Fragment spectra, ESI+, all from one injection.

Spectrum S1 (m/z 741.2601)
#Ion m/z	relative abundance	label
177.0543	999	C10H9O3+
165.0544	828	C9H9O3+
209.0804	624	C11H13O4+
139.0387	616	C7H7O3+
287.0540	302	C15H11O6+
189.1017	299
167.0700	234	C9H11O3+
109.0283	193	C6H5O2+
107.0492	190	C7H7O+
149.0598	121	C9H9O2+
151.0386	86	C8H7O3+
195.0653	86	C10H11O4+
191.0695	82	C11H11O3+
85.0286	61	C4H5O2+
159.0436	61	C10H7O2+
127.0389	50	C6H7O3+
82.8943	44
169.2134	44
Annotation: Best ion formula, uncertain: C34H45O18+. Observed at 5.1 min.

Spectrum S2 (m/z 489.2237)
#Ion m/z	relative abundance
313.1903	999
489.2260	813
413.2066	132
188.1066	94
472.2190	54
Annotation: Formula candidates: C25H33N2O8+ (87% of fragment height). Neutral losses: C6H8O6 to 313.1903. Observed at 5.1 min.

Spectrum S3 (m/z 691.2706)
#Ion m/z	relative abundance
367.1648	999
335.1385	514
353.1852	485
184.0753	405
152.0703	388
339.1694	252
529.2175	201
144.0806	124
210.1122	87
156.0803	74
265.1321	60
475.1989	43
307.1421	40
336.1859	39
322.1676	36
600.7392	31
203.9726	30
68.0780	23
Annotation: Formula candidates: C33H43N2O14+ (91% of fragment height). Neutral losses: C6H10O5 to 529.2175, C12H20O10 to 367.1648. By mass alone: 156.0803 C11H10N+, 144.0806 C10H10N+. Observed at 5.2 min.

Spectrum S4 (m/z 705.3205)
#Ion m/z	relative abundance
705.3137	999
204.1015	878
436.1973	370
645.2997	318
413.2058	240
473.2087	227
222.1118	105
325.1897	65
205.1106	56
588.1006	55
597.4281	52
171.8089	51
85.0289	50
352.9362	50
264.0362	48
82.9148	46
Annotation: Neutral losses: C2H4O2 to 645.2997. By mass alone: 85.0289 C4H5O2+. Observed at 5.2 min.

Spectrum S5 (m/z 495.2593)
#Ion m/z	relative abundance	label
251.1537	999	C17H19N2+
495.2592	442	C27H35N4O5+ precursor
335.1747	208	C21H23N2O2+
309.1440	95	C15H21N2O5+
170.0959	87	C12H12N+
249.1380	82	C17H17N2+
463.2325	68	C26H31N4O4+ (CH4O lost)
144.0804	49	C10H10N+
303.1487	34
279.1332	30
222.1268	29
Annotation: Best ion formula, uncertain: C27H35N4O5+. Observed at 5.2 min.

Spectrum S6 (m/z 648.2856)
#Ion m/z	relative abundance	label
648.2839	999	C29H46NO15+ precursor
260.1488	976	C12H22NO5+
486.2335	758	C23H36NO10+
454.2058	387	C22H32NO9+
165.0543	340	C9H9O3+
278.1592	234	C12H24NO6+
304.1761	225	C14H26NO6+
242.1384	195	C12H20NO4+
140.0702	173
168.0653	171	C8H10NO3+
384.1636	147
186.0760	144	C8H12NO4+
139.0389	137	C7H7O3+
177.0541	129	C10H9O3+
288.1437	115	C13H22NO6+
416.1915	110	C19H30NO9+
170.1174	86	C9H16NO2+
384.2035	84	C19H30NO7+
Annotation: The ion is C29H46NO15+. Likely class: Prenol lipids. This scan alone may not settle the call. Observed at 5.2 min.

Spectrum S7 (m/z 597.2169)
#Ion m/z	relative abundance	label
177.0543	999	C10H9O3+
165.0543	700	C9H9O3+
209.0806	580	C11H13O4+
107.0493	372	C7H7O+
167.0703	260	C9H11O3+
139.0389	214	C7H7O3+
195.0647	184	C10H11O4+
149.0599	175	C9H9O2+
109.0287	145	C6H5O2+
151.0385	109	C8H7O3+
227.0908	98	C11H15O5+
59.0498	58	C3H7O+
191.0706	49	C11H11O3+
82.9079	45
467.9507	37
513.4213	37
116.0263	35
137.9782	35
Annotation: C28H37O14+; most likely C28H36O14 as [M+H]+. No structure assigned. Observed at 5.3 min.

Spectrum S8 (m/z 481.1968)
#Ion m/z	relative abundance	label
172.0601	999	C7H10NO4+
481.1959	889	C26H29N2O7+ precursor
142.0497	299	C6H8NO3+
187.0863	261	C11H11N2O+
287.1020	174	C15H15N2O4+
93.0702	143	C7H9+
317.1125	139	C16H17N2O5+
165.0907	127	C10H13O2+
160.0753	111	C10H10NO+
175.0862	101	C10H11N2O+
171.0523	99
316.1047	94
451.1855	92	C25H27N2O6+ (CH2O lost)
269.0914	92	C15H13N2O3+
146.0598	79	C9H8NO+
463.1850	71	C26H27N2O6+ (H2O lost)
218.0809	66	C12H12NO3+
299.1022	62	C16H15N2O4+
Annotation: C26H29N2O7+; most likely C26H28N2O7 as [M+H]+. No structure assigned. Observed at 5.3 min.

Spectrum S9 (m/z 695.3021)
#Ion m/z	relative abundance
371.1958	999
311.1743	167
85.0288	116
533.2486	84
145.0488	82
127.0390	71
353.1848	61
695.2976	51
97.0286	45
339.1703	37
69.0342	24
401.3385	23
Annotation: Neutral losses: C12H20O10 to 371.1958. By mass alone: 85.0288 C4H5O2+. Observed at 5.3 min.

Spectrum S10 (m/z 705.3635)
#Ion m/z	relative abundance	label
353.1852	999	C21H25N2O3+
144.0804	194	C10H10N+
228.1021	152	C14H14NO2+
351.1694	118	C21H23N2O3+
336.1834	115	C21H24N2O2+•
473.2059	67	C28H29N2O5+
189.1025	49	C11H13N2O+
135.1038	41
196.0759	34
160.0768	28
566.6982	25
307.9792	24
293.9876	24
86.0133	21
Annotation: Best ion formula, uncertain: C42H49N4O6+. Observed at 5.4 min.

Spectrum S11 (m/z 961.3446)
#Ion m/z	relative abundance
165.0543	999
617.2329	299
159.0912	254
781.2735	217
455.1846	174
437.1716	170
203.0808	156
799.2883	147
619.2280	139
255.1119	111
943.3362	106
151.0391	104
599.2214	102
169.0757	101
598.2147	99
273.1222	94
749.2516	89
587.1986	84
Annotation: Neutral losses: H2O to 943.3362. By mass alone: 159.0912 C10H11N2+. Observed at 5.4 min.

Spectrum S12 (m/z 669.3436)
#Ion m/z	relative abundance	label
669.3425	999	C42H45N4O4+ precursor
548.2527	213	C34H34N3O4+
516.2270	155	C33H30N3O3+
637.3169	71	C41H41N4O3+ (CH4O lost)
262.1464	39	C18H18N2+•
347.1740	37	C22H23N2O2+
270.9316	22
508.8568	20
600.1647	19
302.6911	18
172.8546	17
398.1242	17
134.1010	16
140.8904	15
60.0540	15
Annotation: C42H45N4O4+; most likely C42H44N4O4 as [M+H]+. No structure assigned. Observed at 5.4 min.
Possible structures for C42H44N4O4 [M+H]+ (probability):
  CCC12C=CCN3CCC4(C(=C(C(=O)OC)C1)Nc1ccc(C5CC67c8ccccc8NC68C=CC6(C=CCN5C67)CC8C(=O)OC)cc14)C32 (in silico) (16%)
  not listed (84%)

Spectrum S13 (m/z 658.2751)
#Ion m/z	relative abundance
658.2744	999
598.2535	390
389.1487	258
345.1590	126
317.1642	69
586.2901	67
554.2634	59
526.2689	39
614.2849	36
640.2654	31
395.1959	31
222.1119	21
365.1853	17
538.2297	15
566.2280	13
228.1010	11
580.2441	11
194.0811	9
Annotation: Formula candidates: C36H40N3O9+ (98% of fragment height). Neutral losses: C2H4O2 to 598.2535. Observed at 5.4 min.

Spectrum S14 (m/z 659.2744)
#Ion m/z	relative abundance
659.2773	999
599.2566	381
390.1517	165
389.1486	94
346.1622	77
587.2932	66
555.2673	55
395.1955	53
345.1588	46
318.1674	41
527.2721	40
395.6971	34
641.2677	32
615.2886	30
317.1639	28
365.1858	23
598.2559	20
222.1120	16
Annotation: Formula candidates: C32H43N4O9S+ (93% of fragment height). Observed at 5.4 min.

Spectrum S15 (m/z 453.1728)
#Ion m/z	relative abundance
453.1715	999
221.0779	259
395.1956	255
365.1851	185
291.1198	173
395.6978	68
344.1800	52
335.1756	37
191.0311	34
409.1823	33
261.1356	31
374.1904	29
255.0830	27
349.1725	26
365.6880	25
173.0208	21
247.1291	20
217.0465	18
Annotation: C20H30NaO10+; most likely C20H30O10 as [M+Na]+. No structure assigned. Observed at 5.4 min.

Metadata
Organism: Catharanthus roseus
Instrument: Orbitrap Fusion
Sample: setting: botanical garden, adult live plants; material: leaf
Study: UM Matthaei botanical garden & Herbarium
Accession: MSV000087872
